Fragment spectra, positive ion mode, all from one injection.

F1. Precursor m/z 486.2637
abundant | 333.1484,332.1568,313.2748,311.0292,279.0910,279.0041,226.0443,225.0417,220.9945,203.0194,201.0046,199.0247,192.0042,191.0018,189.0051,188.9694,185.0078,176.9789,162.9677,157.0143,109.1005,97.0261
By mass alone: 109.1005 C8H13+. No formula scored well. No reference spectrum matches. tR 14.1 min.

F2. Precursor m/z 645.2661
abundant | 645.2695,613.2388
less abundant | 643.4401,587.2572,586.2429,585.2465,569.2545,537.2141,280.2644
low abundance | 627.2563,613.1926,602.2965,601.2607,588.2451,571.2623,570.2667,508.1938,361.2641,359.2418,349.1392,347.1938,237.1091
Neutral losses: H2O to 627.2563, C2H4O2 to 585.2465. No formula scored well. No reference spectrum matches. tR 13.0 min.

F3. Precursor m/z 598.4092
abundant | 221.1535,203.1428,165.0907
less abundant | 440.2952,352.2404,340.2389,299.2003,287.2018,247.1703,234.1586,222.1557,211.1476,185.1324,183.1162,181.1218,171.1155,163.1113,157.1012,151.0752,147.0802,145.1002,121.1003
By mass alone: 157.1012 C12H13+, 145.1002 C11H13+, 121.1003 C9H13+. No formula scored well. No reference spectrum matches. tR 13.3 min.

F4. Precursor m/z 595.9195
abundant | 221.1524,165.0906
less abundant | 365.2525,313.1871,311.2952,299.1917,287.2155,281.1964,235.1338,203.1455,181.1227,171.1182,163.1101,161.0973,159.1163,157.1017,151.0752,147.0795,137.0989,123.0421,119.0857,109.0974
By mass alone: 159.1163 C12H15+, 157.1017 C12H13+, 119.0857 C9H11+. No formula scored well. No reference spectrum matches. tR 13.3 min.

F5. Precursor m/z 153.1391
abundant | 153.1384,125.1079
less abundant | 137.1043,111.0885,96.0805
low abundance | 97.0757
Neutral losses: C2H4 to 125.1079. By mass alone: 125.1079 C7H13N2+, 97.0757 C5H9N2+, 96.0805 C6H10N+. No formula scored well. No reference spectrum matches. tR 15.0 min.

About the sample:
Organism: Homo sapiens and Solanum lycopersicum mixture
Mass spectrometer: maXis
Study design: Benchmark dataset of defined mixtures of four extracts (NIST human serum, two human fecal samples, tomato seedling) at different ratios, run in triplicate. Three chromatographic conditions were run on a qTOF to test ordination methods.
Run details: serum percent: 0; material: mixture of human serum (NIST SRM 1950), human fecal extracts and tomato seedling extract; extract: 70/30 methanol/water, SPE Oasis HLB
Study: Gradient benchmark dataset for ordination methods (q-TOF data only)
